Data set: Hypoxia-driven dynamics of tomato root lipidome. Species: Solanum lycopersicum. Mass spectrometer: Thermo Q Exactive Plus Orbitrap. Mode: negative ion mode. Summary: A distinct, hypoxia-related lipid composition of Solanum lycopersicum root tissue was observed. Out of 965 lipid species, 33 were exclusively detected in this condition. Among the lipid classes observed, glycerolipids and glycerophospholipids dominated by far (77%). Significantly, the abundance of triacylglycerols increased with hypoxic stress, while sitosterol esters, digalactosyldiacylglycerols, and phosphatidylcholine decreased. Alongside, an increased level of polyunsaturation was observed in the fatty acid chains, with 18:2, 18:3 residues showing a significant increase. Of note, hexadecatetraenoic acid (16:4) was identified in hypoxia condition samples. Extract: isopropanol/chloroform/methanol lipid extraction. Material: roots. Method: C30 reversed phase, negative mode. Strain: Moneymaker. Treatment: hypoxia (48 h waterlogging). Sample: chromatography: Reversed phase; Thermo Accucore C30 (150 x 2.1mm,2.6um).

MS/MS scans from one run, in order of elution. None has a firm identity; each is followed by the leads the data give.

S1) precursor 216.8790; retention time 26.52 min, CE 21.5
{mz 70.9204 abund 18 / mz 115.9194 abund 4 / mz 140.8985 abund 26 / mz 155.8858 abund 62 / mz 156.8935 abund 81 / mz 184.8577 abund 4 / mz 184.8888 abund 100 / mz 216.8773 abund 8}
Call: Reads as inorganic or metal-containing ion.

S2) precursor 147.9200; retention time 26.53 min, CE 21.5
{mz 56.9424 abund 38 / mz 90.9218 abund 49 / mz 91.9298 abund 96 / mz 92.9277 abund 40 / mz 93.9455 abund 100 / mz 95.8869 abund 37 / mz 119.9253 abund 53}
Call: Reads as inorganic or metal-containing ion.

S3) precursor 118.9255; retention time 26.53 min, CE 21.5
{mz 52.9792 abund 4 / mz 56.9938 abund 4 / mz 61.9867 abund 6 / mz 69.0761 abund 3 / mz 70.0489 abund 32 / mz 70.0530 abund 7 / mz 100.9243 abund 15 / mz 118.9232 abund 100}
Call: Reads as inorganic or metal-containing ion. A better scan would help confirm this. The spectrum may be mixed.
